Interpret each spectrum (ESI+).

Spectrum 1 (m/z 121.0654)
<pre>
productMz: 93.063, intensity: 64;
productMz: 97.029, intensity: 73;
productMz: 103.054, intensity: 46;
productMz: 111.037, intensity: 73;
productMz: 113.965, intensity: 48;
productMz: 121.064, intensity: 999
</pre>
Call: Ion formula C8H9O+; adduct and structure open. This scan alone may not settle the call. RT 0.5 min.

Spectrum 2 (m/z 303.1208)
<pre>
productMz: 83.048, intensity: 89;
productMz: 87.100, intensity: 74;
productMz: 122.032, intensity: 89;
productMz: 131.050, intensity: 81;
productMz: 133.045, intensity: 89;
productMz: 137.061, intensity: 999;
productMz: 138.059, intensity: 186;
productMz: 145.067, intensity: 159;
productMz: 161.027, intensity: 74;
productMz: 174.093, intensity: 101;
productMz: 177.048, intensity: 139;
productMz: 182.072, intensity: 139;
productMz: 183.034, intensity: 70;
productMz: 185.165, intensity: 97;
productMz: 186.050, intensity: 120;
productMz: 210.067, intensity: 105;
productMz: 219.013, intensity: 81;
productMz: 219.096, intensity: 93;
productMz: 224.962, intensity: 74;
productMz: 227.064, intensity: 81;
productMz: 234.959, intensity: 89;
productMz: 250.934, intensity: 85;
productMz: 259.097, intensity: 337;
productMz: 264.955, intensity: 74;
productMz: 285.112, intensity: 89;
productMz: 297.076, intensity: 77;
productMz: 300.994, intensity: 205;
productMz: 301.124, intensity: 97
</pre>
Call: Likely formula C17H18O5 ([M+H]+, ion C17H19O5+). This scan alone may not settle the call. RT 1.5 min.
Assigned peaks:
  285.112 C17H17O4+ loss of H2O
  259.097 C15H15O4+ loss of C2H4O
  137.061 C8H9O2+
  131.050 C9H7O+
  83.048 C5H7O+

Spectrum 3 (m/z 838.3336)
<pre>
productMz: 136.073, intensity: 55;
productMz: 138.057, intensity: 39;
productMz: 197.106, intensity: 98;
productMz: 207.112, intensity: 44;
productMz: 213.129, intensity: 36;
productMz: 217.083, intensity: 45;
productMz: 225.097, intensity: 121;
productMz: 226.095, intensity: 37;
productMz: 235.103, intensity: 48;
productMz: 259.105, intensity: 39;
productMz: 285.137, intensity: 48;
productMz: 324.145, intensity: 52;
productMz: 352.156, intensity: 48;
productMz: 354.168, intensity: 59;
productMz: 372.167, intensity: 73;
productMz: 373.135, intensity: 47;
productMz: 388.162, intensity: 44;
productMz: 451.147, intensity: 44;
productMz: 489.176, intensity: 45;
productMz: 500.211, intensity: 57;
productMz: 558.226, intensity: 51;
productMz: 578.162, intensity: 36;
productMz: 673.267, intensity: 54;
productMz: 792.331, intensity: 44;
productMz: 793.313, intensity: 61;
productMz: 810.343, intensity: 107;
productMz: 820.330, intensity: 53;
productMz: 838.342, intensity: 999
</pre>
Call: Neutral losses: CO to 810.343, CH3NO to 793.313, CH2O2 to 792.331. RT 2.3 min.

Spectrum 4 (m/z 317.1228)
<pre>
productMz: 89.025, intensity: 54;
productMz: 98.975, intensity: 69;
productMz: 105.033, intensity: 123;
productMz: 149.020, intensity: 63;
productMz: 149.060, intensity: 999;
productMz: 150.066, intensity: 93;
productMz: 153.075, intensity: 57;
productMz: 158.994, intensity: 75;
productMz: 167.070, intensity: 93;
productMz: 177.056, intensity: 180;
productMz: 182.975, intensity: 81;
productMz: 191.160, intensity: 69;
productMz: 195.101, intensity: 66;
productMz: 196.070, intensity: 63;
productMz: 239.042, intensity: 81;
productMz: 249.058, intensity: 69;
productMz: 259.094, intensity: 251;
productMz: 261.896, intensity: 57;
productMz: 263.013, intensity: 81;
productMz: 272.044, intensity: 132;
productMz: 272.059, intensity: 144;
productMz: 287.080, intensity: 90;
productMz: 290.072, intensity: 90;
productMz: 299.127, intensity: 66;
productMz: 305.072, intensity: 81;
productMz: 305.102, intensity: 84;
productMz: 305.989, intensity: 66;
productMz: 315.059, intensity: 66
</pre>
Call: Tentative composition C14H21O8+. The call may need more than this one scan. RT 2.3 min.
Assigned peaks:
  195.101 C11H15O3+
  167.070 C9H11O3+
  153.075 C5H13O5+
  149.060 C9H9O2+
  105.033 C7H5O+

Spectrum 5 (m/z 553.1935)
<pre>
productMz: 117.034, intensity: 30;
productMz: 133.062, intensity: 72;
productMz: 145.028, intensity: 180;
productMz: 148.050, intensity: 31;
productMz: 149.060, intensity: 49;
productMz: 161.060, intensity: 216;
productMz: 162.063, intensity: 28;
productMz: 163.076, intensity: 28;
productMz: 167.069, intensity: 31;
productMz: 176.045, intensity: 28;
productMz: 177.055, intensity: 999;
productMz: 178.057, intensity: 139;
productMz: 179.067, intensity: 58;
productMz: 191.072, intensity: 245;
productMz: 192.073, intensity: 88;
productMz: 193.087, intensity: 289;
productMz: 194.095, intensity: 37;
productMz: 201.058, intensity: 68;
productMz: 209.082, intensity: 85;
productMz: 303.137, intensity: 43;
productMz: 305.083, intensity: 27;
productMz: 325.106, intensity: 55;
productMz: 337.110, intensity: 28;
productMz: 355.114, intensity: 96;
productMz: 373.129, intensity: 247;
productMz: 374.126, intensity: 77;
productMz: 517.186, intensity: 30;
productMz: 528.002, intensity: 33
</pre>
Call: Likely formula C26H32O13 ([M+H]+, ion C26H33O13+). RT 2.4 min.
Assigned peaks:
  373.129 C20H21O7+
  355.114 C20H19O6+
  325.106 C19H17O5+
  303.137 C21H19O2+
  209.082 C11H13O4+
  193.087 C11H13O3+
  191.072 C11H11O3+
  177.055 C10H9O3+
  161.060 C10H9O2+
  149.060 C9H9O2+
  145.028 C9H5O2+

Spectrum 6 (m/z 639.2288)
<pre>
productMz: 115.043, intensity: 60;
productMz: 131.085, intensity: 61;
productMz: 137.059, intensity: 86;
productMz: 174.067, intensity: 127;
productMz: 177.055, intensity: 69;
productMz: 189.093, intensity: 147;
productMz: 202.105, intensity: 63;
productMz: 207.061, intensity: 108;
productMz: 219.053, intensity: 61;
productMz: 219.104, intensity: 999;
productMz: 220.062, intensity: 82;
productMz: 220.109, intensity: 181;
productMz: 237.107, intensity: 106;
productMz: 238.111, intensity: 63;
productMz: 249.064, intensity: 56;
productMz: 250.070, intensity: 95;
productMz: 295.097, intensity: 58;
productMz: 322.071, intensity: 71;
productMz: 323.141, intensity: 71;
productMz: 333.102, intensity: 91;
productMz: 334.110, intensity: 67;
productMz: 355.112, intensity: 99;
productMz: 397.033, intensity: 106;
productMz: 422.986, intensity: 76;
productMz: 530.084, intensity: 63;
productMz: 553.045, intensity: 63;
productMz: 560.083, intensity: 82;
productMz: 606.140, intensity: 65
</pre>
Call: Tentative composition C30H39O15+. This scan alone may not settle the call. Some main peaks are unassigned, so the spectrum may be mixed. RT 3.0 min.

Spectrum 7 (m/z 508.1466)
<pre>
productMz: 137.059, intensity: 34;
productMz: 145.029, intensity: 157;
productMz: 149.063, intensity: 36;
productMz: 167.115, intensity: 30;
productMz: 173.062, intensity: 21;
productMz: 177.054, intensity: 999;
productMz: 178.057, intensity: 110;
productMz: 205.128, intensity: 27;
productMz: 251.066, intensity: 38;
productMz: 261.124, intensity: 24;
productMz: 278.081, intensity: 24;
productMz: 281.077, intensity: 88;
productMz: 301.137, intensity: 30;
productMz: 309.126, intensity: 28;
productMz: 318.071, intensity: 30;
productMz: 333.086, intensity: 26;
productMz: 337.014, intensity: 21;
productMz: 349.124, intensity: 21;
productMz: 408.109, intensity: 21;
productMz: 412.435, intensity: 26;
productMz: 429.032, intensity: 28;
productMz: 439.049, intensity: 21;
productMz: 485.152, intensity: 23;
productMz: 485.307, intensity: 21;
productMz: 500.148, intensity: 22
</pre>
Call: Tentative composition C23H26NO12+. RT 3.2 min.
Assigned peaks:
  177.054 C10H9O3+
  145.029 C9H5O2+

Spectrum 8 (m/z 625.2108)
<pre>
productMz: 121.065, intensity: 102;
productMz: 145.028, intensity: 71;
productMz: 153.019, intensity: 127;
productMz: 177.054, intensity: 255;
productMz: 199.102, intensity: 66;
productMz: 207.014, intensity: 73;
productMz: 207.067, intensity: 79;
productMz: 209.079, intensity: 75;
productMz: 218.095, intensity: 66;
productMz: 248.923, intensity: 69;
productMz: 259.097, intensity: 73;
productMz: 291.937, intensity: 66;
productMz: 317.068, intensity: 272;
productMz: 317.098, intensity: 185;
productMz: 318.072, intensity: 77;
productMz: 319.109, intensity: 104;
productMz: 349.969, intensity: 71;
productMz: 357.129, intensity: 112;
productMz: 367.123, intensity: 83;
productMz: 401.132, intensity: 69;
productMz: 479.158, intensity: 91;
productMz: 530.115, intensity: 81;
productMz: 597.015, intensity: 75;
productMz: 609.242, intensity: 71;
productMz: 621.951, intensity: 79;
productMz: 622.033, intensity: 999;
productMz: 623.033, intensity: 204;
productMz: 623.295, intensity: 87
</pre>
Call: Tentative composition C29H37O15+. Some main peaks are unassigned, so the spectrum may be mixed. RT 3.3 min.

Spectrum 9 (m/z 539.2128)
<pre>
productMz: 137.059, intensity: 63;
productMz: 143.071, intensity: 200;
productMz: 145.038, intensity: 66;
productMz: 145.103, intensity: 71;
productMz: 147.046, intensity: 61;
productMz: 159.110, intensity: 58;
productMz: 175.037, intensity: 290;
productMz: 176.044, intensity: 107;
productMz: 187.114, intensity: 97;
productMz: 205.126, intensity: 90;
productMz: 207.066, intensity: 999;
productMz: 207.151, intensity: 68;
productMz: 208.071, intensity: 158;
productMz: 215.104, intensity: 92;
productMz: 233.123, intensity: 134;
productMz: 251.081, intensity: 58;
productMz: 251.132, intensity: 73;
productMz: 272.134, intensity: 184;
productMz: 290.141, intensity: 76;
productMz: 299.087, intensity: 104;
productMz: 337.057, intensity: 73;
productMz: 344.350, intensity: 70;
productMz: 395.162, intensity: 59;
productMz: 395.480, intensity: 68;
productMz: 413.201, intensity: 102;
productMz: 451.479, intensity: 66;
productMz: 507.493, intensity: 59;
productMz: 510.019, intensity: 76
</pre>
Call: Tentative composition C26H35O12+. This scan alone may not settle the call. RT 3.3 min.
Assigned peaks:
  337.057 C15H13O9+
  207.066 C11H11O4+
  175.037 C10H7O3+
  143.071 C7H11O3+
  137.059 C8H9O2+

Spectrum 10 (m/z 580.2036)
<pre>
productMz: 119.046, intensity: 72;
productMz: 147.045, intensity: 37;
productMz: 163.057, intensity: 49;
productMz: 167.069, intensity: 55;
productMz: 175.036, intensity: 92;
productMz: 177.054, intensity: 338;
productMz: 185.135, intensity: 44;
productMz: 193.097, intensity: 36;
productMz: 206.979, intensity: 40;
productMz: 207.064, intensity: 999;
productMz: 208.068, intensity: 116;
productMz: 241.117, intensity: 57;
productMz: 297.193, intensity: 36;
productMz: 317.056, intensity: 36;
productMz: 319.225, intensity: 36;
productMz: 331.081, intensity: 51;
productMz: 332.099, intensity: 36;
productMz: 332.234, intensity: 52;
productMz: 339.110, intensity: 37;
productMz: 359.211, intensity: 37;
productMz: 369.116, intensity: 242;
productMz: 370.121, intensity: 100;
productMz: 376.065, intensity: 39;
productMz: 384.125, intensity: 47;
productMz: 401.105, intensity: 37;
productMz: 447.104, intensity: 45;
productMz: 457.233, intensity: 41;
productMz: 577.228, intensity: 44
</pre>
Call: Likely formula C27H30O13 ([M+NH4]+, ion C27H34NO13+). RT 3.4 min.
Assigned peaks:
  447.104 C25H19O8+
  369.116 C17H21O9+
  331.081 C17H15O7+
  207.064 C11H11O4+
  177.054 C10H9O3+
  167.069 C9H11O3+

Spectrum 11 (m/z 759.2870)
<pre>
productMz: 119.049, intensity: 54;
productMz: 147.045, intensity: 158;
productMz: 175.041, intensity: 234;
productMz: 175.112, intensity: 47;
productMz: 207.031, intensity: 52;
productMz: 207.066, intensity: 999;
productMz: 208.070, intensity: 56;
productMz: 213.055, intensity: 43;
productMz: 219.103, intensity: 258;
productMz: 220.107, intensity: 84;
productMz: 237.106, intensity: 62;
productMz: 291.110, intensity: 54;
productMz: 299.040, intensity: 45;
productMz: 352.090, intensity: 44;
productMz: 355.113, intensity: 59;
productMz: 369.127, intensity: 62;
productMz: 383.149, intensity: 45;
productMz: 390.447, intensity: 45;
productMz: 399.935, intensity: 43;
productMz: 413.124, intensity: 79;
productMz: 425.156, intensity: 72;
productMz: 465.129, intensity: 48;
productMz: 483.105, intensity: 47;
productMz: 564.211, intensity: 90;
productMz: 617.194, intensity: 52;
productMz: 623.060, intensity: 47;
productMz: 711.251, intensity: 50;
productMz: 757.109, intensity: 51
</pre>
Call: Likely formula C38H46O16 ([M+H]+, ion C38H47O16+). This scan alone may not settle the call. RT 3.8 min.
Chance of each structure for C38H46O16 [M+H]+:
  COc1cc(CC2COC(c3cc(OC)c(O)c(OC)c3)C2COC2OC(COC(=O)C=Cc3cc(OC)c(O)c(OC)c3)C(O)C(O)C2O)ccc1O (in silico) (11%)
  something else (89%)
Assigned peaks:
  425.156 C24H25O7+
  413.124 C22H21O8+
  383.149 C22H23O6+
  369.127 C28H17O+
  355.113 C27H15O+
  299.040 C12H11O9+
  219.103 C13H15O3+
  213.055 C13H9O3+
  207.066 C11H11O4+
  175.112 C12H15O+
  147.045 C9H7O2+
  119.049 C8H7O+

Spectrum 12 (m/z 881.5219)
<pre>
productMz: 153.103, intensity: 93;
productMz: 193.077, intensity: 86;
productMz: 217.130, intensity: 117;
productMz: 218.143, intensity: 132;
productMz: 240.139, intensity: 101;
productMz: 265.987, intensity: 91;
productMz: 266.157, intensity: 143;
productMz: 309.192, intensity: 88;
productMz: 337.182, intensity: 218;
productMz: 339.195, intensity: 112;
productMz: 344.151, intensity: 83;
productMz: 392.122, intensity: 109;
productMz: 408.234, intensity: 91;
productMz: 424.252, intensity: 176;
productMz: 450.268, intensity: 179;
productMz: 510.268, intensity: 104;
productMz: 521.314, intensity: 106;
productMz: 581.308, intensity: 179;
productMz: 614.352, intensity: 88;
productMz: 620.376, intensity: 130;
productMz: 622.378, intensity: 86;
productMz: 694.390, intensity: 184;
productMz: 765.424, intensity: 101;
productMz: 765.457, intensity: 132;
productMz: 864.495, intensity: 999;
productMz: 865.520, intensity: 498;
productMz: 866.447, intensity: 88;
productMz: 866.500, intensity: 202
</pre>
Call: Neutral losses: NH3 to 864.495. Small ions: 153.103 C8H13N2O+. RT 4.7 min.

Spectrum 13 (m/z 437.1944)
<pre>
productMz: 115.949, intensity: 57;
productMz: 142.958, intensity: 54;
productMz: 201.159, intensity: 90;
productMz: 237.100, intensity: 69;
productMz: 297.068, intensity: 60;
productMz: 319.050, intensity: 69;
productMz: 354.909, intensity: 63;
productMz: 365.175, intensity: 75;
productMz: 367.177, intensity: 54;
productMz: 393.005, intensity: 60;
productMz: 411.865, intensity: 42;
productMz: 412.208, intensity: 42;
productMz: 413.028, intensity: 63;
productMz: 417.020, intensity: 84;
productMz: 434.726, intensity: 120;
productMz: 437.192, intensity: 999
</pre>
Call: Tentative composition C24H30NaO6+. Another ion of the same compound would help confirm this. RT 5.8 min.

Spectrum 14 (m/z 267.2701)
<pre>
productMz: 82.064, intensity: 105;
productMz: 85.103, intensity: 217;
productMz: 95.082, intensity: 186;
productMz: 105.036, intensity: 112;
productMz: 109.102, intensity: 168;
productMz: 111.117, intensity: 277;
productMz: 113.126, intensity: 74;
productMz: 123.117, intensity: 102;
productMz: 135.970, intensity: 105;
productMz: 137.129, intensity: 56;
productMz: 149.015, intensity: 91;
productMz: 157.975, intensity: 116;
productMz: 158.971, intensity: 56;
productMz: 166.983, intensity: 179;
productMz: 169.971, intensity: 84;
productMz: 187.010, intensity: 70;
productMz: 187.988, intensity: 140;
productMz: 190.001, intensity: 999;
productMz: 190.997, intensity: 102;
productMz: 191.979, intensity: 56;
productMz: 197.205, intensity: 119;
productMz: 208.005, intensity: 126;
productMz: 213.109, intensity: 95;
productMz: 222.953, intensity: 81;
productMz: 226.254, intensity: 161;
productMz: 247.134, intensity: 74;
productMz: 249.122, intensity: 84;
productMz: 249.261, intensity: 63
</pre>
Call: Tentative composition C18H35O+. May be an in-source fragment. Some main peaks are unassigned, so the spectrum may be mixed. RT 10.4 min.

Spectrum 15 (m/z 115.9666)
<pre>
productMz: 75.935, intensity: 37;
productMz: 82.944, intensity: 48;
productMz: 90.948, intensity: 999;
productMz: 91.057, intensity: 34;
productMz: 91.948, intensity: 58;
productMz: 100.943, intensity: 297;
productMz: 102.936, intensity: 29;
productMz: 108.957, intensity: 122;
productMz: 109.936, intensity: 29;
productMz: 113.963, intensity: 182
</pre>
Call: Reads as inorganic or metal-containing ion. RT 15.0 min.

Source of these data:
Organism or sample type: Citrus sinensis
Instrument: maXis 4G
Preparation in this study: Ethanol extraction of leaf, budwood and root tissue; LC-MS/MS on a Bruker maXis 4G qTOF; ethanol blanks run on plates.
Disease rating: 1
Setting: orchard grove
Extract: ethanol
Health: Survivor
Material: Budwood
Genotype: rootstock Swingle
Strain: Hamlin scion
Dataset: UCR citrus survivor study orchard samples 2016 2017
